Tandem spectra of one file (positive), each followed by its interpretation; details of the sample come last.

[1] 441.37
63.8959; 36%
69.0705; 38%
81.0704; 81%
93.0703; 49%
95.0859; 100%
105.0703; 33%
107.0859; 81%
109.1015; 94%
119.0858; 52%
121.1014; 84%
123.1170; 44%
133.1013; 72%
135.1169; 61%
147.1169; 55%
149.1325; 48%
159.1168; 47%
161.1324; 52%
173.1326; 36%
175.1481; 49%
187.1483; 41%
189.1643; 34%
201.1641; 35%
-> Low-mass fragments fit 173.1326 C13H17+, 161.1324 C12H17+, 119.0858 C9H11+, 109.1015 C8H13+, 107.0859 C8H11+, 105.0703 C8H9+, 95.0859 C7H11+, 93.0703 C7H9+, 81.0704 C6H9+, 69.0705 C5H9+. Observed at 7.1 min.

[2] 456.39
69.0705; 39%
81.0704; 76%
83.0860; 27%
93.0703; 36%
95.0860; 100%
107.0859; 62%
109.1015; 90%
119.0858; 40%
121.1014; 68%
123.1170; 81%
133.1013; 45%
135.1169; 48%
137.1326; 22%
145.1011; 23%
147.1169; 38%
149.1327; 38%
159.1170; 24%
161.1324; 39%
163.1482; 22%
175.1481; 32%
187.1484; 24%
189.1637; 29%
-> Best ion formula, uncertain: C31H51O2+. The selected precursor is its M+1 isotope peak. Observed at 7.1 min.

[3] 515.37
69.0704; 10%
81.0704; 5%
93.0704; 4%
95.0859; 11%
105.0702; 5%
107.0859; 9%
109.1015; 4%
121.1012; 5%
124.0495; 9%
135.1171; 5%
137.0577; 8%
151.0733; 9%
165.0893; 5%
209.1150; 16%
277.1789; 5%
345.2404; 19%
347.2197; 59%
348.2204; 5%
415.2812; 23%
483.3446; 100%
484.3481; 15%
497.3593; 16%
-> Low-mass fragments fit 107.0859 C8H11+, 95.0859 C7H11+, 69.0704 C5H9+. Observed at 7.1 min.

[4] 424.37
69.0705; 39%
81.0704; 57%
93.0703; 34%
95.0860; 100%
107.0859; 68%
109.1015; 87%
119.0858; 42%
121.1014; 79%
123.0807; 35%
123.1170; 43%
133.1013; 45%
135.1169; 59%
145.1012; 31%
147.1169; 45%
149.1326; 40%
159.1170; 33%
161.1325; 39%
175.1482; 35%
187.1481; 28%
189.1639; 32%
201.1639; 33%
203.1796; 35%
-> Low-mass fragments fit 161.1325 C12H17+, 123.0807 C8H11O+, 119.0858 C9H11+, 109.1015 C8H13+, 107.0859 C8H11+, 95.0860 C7H11+, 93.0703 C7H9+, 81.0704 C6H9+, 69.0705 C5H9+. Observed at 7.1 min.

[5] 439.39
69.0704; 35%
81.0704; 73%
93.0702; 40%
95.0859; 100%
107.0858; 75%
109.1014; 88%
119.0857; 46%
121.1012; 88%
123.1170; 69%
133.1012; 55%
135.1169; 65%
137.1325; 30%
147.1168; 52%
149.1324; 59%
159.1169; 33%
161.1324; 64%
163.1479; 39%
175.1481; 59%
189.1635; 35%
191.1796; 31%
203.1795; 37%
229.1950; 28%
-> Low-mass fragments fit 163.1479 C12H19+, 161.1324 C12H17+, 137.1325 C10H17+, 119.0857 C9H11+, 109.1014 C8H13+, 107.0858 C8H11+, 95.0859 C7H11+, 93.0702 C7H9+, 81.0704 C6H9+, 69.0704 C5H9+. Observed at 7.1 min.

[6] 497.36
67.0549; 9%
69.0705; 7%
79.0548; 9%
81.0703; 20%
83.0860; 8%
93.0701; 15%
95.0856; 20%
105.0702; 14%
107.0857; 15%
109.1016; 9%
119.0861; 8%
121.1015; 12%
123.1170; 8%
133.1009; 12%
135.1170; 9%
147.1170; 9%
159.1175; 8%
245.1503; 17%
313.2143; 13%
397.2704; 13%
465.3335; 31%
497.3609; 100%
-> Low-mass fragments fit 119.0861 C9H11+, 109.1016 C8H13+, 107.0857 C8H11+, 105.0702 C8H9+, 95.0856 C7H11+, 93.0701 C7H9+, 83.0860 C6H11+, 81.0703 C6H9+, 79.0548 C6H7+, 69.0705 C5H9+, 67.0549 C5H7+. Observed at 7.1 min.

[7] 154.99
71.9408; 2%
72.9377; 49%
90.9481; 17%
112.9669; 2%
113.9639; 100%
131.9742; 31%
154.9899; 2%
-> Reads as inorganic or metal-containing ion. Observed at 7.1 min.

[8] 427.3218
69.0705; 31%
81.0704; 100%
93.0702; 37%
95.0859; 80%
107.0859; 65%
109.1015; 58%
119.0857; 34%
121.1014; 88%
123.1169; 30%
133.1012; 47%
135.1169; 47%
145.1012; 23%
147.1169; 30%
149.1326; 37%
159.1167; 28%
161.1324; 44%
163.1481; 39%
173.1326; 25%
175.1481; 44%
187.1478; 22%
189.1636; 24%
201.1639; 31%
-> Low-mass fragments fit 173.1326 C13H17+, 163.1481 C12H19+, 161.1324 C12H17+, 119.0857 C9H11+, 109.1015 C8H13+, 107.0859 C8H11+, 95.0859 C7H11+, 93.0702 C7H9+, 81.0704 C6H9+, 69.0705 C5H9+. Observed at 7.1 min.

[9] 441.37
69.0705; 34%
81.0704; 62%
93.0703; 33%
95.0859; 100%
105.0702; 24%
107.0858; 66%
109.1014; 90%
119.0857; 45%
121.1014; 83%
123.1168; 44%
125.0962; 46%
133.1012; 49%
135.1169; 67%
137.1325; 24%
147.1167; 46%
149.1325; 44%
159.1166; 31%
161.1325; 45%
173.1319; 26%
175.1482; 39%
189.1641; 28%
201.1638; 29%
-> Low-mass fragments fit 161.1325 C12H17+, 137.1325 C10H17+, 125.0962 C8H13O+, 119.0857 C9H11+, 109.1014 C8H13+, 107.0858 C8H11+, 105.0702 C8H9+, 95.0859 C7H11+, 93.0703 C7H9+, 81.0704 C6H9+, 69.0705 C5H9+. Observed at 7.1 min.

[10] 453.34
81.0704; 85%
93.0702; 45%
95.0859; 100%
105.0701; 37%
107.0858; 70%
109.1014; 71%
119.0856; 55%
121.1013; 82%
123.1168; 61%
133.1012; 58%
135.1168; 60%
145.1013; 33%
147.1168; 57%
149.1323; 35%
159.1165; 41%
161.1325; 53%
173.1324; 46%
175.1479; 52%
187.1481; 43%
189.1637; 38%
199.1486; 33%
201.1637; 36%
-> Low-mass fragments fit 173.1324 C13H17+, 161.1325 C12H17+, 119.0856 C9H11+, 109.1014 C8H13+, 107.0858 C8H11+, 105.0701 C8H9+, 95.0859 C7H11+, 93.0702 C7H9+, 81.0704 C6H9+. Observed at 7.1 min.

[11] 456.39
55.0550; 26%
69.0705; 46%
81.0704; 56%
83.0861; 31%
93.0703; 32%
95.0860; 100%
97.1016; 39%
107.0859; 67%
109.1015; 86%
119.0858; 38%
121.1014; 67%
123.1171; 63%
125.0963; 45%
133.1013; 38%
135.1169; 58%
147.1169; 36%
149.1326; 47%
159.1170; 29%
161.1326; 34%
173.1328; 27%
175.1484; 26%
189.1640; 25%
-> Best ion formula, uncertain: C31H51O2+. The selected precursor is its M+1 isotope peak. Observed at 7.2 min.

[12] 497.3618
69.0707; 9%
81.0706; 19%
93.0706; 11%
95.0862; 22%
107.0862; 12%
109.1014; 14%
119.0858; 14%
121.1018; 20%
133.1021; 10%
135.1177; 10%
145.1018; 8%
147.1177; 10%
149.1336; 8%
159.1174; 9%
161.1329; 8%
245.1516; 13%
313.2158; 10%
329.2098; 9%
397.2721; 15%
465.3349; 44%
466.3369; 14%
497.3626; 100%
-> Low-mass fragments fit 161.1329 C12H17+, 119.0858 C9H11+, 109.1014 C8H13+, 107.0862 C8H11+, 95.0862 C7H11+. Observed at 7.2 min.

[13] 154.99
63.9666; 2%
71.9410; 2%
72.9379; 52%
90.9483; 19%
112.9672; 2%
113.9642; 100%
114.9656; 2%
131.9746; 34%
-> Reads as inorganic or metal-containing ion. Observed at 7.2 min.

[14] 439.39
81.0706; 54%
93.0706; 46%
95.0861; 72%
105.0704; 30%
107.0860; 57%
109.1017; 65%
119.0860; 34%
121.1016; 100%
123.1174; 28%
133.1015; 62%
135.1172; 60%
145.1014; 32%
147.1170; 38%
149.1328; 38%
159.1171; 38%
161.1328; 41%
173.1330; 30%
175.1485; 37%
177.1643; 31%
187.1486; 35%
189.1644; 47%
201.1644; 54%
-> Low-mass fragments fit 173.1330 C13H17+, 161.1328 C12H17+, 119.0860 C9H11+, 109.1017 C8H13+, 107.0860 C8H11+, 105.0704 C8H9+, 95.0861 C7H11+, 93.0706 C7H9+. Observed at 7.2 min.

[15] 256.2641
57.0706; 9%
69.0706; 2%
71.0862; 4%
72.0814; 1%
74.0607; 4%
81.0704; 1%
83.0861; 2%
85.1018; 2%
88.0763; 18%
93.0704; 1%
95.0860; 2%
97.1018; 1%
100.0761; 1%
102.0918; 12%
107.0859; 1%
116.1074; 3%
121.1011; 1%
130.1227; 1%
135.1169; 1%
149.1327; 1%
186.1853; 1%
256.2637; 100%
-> Low-mass fragments fit 130.1227 C7H16NO+, 116.1074 C6H14NO+, 102.0918 C5H12NO+, 100.0761 C5H10NO+, 97.1018 C7H13+, 88.0763 C4H10NO+, 85.1018 C6H13+, 83.0861 C6H11+, 74.0607 C3H8NO+, 72.0814 C4H10N+. Observed at 7.2 min.

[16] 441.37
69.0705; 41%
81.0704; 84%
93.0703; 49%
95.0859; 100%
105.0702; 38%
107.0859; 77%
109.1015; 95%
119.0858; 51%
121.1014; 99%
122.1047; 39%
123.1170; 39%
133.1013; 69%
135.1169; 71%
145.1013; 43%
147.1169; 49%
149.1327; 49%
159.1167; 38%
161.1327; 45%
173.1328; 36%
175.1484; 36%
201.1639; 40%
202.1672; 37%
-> Low-mass fragments fit 173.1328 C13H17+, 161.1327 C12H17+, 119.0858 C9H11+, 109.1015 C8H13+, 107.0859 C8H11+, 105.0702 C8H9+, 95.0859 C7H11+, 93.0703 C7H9+, 81.0704 C6H9+, 69.0705 C5H9+. Observed at 7.2 min.

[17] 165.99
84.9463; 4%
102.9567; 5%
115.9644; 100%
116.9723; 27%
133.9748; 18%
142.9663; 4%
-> Reads as inorganic or metal-containing ion. Observed at 7.2 min.

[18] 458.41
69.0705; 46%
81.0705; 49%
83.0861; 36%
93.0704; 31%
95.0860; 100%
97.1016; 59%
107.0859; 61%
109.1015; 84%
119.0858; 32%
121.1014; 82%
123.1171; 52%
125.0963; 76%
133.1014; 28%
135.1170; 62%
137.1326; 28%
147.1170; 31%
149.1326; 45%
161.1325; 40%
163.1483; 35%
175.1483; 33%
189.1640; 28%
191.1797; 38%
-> Low-mass fragments fit 163.1483 C12H19+, 161.1325 C12H17+, 137.1326 C10H17+, 125.0963 C8H13O+, 119.0858 C9H11+, 109.1015 C8H13+, 107.0859 C8H11+, 97.1016 C7H13+, 95.0860 C7H11+, 93.0704 C7H9+, 83.0861 C6H11+, 81.0705 C6H9+, 69.0705 C5H9+. Observed at 7.2 min.

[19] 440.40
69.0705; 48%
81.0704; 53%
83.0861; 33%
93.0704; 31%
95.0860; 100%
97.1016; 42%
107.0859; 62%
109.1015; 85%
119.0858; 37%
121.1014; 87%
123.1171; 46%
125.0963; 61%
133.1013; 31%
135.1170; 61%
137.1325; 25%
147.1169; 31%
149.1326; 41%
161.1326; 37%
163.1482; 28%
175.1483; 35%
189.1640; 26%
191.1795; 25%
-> Low-mass fragments fit 163.1482 C12H19+, 161.1326 C12H17+, 137.1325 C10H17+, 125.0963 C8H13O+, 119.0858 C9H11+, 109.1015 C8H13+, 107.0859 C8H11+, 97.1016 C7H13+, 95.0860 C7H11+, 93.0704 C7H9+, 83.0861 C6H11+, 81.0704 C6H9+, 69.0705 C5H9+. Observed at 7.2 min.

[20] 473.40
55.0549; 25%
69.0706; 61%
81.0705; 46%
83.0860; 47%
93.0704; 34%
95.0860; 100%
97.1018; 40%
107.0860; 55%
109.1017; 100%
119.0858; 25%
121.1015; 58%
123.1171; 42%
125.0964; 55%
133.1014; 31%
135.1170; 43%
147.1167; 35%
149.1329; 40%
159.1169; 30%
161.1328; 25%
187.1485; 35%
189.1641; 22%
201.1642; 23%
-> Low-mass fragments fit 161.1328 C12H17+, 125.0964 C8H13O+, 119.0858 C9H11+, 109.1017 C8H13+, 107.0860 C8H11+, 97.1018 C7H13+, 95.0860 C7H11+, 93.0704 C7H9+, 83.0860 C6H11+, 81.0705 C6H9+. Observed at 7.2 min.

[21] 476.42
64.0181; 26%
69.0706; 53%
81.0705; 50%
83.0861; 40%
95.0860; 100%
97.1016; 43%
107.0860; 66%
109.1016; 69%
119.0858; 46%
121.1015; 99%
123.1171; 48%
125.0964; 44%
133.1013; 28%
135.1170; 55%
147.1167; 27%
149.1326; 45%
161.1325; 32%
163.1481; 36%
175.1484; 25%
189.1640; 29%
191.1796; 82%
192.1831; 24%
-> Best ion formula, uncertain: C31H55O3+. The selected precursor is its M+1 isotope peak. Observed at 7.2 min.

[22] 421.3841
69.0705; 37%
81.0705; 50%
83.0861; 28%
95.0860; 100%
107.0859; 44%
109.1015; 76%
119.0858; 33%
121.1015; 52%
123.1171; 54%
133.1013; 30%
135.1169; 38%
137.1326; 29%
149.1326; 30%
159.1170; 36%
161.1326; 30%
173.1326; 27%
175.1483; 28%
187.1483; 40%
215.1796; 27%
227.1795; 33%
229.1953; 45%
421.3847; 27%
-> Low-mass fragments fit 173.1326 C13H17+, 161.1326 C12H17+, 137.1326 C10H17+, 119.0858 C9H11+, 109.1015 C8H13+, 107.0859 C8H11+, 95.0860 C7H11+, 83.0861 C6H11+, 81.0705 C6H9+, 69.0705 C5H9+. Observed at 7.2 min.

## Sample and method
Organism: Euphorbiaceae
Acquired on: Q-Exactive Plus
Preparation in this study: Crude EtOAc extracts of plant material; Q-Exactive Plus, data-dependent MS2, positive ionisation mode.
Method: Q-Exactive Plus, ddMS2, positive mode
Material: plant crude extract
Setting: New Caledonia
Extract: ethyl acetate
Title: New Caledonian Euphorbiaceae part1
Accession: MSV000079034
